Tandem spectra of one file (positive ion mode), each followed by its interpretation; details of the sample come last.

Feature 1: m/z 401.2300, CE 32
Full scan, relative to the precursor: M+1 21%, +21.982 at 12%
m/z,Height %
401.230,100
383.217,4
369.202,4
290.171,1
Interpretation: Ion formula probably C22H34NaO5+. A better scan would help confirm this. It comes off at 12.8 min.

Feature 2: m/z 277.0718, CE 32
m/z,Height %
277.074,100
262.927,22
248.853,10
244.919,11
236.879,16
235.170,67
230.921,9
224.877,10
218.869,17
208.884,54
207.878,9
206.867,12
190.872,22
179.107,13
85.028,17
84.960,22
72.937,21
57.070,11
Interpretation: Likely inorganic or metal-containing ion. (p = 0.80). It comes off at 12.8 min.

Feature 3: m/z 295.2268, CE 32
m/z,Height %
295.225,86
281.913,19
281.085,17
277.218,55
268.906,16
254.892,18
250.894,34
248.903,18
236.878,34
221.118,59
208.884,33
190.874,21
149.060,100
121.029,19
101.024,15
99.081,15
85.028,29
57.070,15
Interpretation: Ion formula probably C18H31O3+. The spectrum may be mixed. It comes off at 12.7 min.

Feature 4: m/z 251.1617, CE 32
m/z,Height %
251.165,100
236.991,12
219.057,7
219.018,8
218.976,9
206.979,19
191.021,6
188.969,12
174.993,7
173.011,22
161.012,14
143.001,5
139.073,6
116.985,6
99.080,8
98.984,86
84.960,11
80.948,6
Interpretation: By mass alone: 99.080 C6H11O+. The spectrum may be mixed. It comes off at 12.8 min.

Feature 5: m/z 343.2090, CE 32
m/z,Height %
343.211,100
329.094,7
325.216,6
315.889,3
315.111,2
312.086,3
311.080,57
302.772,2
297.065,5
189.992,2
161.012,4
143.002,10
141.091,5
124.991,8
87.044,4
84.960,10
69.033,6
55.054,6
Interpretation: By mass alone: 141.091 C8H13O2+, 87.044 C4H7O2+, 69.033 C4H5O+, 55.054 C4H7+. The spectrum may be mixed. It comes off at 12.8 min.

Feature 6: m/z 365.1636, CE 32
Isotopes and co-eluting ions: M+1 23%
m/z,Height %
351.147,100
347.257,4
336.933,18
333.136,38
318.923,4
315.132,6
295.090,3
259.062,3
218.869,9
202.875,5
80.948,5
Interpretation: Formula candidates: C16H29O7S+ (38% of fragment height). It comes off at 12.8 min.

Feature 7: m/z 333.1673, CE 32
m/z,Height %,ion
315.198,100,
297.186,74,
287.202,72,
270.280,59,
269.189,48,
221.153,59,C14H21O2+
217.122,24,C14H17O2+
209.154,42,C13H21O2+
203.143,36,C14H19O+
199.112,35,C14H15O+
189.127,45,C13H17O+
183.082,33,
173.097,34,C12H13O+
155.085,25,C12H11+
131.086,26,C10H11+
107.049,35,C7H7O+
99.081,65,C6H11O+
71.086,64,C5H11+
Interpretation: Ion C17H26NaO5+, likely [M+Na]+ of C17H26O5; structure open. This ion alone may not settle the call. (p = 0.70) The spectrum may be mixed. It comes off at 12.8 min.

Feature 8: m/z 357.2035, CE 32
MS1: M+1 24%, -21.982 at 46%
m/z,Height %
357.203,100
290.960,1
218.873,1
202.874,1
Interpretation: Ion formula probably C20H30NaO4+. A better scan would help confirm this. It comes off at 12.7 min.

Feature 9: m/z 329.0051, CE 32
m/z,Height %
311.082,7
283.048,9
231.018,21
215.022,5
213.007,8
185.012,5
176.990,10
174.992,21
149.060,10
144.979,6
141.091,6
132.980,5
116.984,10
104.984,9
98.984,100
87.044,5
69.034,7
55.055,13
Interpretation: Ion formula probably C9H19Cl3O4P+. The selected precursor is its M+2 isotope peak. The spectrum may be mixed. It comes off at 12.7 min.

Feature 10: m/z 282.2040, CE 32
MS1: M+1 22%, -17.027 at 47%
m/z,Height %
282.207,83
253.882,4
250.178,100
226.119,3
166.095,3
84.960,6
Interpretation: Mass differences fit CH4O to 250.178. Formula candidates: C14H29NNaO3+ (43% of fragment height). It comes off at 12.8 min.

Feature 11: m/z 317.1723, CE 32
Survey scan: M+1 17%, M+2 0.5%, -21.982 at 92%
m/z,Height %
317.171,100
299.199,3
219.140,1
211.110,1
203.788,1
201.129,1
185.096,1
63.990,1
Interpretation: Ion formula probably C17H26NaO4+. A better scan would help confirm this. It comes off at 12.8 min.

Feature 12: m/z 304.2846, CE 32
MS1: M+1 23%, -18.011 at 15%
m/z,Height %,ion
304.285,100,C17H38NO3+ precursor
290.962,6,
234.901,4,
220.884,16,
219.877,3,
218.869,14,
203.880,3,
202.874,11,
201.865,6,
122.081,40,C4H12NO3+
118.086,5,C5H12NO2+
85.101,5,C6H13+
74.060,9,C3H8NO+
71.085,8,C5H11+
67.935,4,
58.065,6,C3H8N+
57.070,7,C4H9+
56.050,7,C3H6N+
Interpretation: Tentatively N,N-bis(2-hydroxyethyl)tridecan-1-amine oxide, CCCCCCCCCCCCC[N+]([O-])(CCO)CCO or a related isomer (C17H37NO3, [M+H]+). A better scan would help confirm this. (p = 0.62). It comes off at 12.7 min.
Ranked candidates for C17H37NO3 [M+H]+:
- N,N-bis(2-hydroxyethyl)tridecan-1-amine oxide, CCCCCCCCCCCCC[N+]([O-])(CCO)CCO 0.62
- other 0.38

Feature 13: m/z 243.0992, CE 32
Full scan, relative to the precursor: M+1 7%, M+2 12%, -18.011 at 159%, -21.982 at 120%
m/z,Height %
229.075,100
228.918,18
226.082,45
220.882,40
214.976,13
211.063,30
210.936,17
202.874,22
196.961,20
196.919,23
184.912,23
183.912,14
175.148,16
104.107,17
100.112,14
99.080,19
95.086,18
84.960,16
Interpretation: By mass alone: 100.112 C6H14N+, 99.080 C6H11O+, 95.086 C7H11+. It comes off at 12.8 min.

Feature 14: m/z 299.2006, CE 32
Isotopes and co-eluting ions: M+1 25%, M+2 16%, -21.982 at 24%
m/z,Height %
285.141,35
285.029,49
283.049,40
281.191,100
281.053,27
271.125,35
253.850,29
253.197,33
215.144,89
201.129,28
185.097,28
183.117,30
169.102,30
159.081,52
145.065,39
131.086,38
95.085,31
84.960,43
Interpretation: Mass differences fit H2O to 281.191. By mass alone: 169.102 C13H13+. It comes off at 12.8 min.

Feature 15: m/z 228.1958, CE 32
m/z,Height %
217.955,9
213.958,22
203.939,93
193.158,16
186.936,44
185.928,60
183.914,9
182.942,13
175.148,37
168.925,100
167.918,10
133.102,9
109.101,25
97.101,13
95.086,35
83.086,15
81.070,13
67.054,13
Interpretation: Ion formula probably C13H26NO2+. This spectrum alone may not be enough to confirm it. Much of the strong signal is not assigned to this ion. The spectrum may be mixed. It comes off at 12.8 min.

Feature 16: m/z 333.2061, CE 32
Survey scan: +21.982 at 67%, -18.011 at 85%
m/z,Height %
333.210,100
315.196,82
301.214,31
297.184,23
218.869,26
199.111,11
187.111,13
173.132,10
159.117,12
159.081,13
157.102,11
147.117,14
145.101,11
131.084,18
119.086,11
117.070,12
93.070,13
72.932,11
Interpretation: Mass differences fit H2O to 315.196, 2 H2O to 297.184. By mass alone: 173.132 C13H17+, 159.117 C12H15+, 147.117 C11H15+, 145.101 C11H13+, 119.086 C9H11+, 117.070 C9H9+, 93.070 C7H9+. It comes off at 12.8 min.

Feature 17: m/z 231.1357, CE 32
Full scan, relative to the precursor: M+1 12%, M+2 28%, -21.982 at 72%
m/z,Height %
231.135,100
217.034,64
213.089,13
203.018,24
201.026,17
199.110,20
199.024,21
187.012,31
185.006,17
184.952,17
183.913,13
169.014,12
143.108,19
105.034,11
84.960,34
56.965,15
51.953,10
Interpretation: Ion formula probably C13H20NaO2+. This ion alone may not settle the call. Much of the strong signal is not assigned to this ion. It comes off at 12.7 min.

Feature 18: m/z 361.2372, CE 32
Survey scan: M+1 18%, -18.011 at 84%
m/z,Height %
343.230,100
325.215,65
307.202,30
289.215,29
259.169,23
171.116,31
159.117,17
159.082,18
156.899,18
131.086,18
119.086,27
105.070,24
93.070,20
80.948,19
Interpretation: Ion formula C22H33O4+; adduct and structure open. It comes off at 12.8 min.

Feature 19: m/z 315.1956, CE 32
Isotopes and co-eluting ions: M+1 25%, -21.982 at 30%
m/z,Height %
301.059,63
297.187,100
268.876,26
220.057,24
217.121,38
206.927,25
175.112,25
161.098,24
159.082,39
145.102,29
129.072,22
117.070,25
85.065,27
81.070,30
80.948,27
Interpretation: By mass alone: 117.070 C9H9+, 85.065 C5H9O+, 81.070 C6H9+. It comes off at 12.8 min.

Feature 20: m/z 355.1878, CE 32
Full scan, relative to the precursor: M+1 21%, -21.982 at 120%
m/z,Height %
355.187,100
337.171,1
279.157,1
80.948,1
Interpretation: Ion formula probably C20H28NaO4+. It comes off at 12.7 min.

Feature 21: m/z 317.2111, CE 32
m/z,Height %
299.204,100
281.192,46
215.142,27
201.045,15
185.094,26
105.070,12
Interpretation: Ion formula C20H29O3+; adduct and structure open. Possibly formed in the source. The spectrum may be mixed. It comes off at 12.8 min.

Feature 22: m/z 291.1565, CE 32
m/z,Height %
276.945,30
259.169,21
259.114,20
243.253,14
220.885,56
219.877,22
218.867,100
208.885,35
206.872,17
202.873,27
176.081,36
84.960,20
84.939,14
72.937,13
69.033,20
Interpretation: Likely inorganic or metal-containing ion. (p = 0.80) The spectrum may be mixed. It comes off at 12.8 min.

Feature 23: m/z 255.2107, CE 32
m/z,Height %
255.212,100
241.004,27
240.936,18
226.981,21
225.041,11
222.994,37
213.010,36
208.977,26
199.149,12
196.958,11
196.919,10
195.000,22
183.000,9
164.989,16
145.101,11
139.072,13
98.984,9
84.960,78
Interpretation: Ion formula C19H27+; adduct and structure open. This ion alone may not settle the call. The spectrum may be mixed. It comes off at 12.7 min.

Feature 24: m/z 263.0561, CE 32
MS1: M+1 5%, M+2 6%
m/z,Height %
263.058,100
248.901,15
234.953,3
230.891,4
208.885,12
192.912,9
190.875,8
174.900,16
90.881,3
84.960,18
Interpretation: Likely inorganic or metal-containing ion. (p = 0.80). It comes off at 12.8 min.

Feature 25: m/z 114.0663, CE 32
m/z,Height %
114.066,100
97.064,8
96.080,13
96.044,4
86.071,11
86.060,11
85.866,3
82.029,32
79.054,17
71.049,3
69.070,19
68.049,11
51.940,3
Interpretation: Ion formula probably C4H8N3O+. The spectrum may be mixed. It comes off at 12.7 min.

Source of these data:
Acquired on: Thermo Q Exactive HF-X Orbitrap
Preparation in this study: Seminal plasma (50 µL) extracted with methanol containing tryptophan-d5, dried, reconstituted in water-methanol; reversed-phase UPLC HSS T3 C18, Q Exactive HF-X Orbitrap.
Run type: pooled QC
Run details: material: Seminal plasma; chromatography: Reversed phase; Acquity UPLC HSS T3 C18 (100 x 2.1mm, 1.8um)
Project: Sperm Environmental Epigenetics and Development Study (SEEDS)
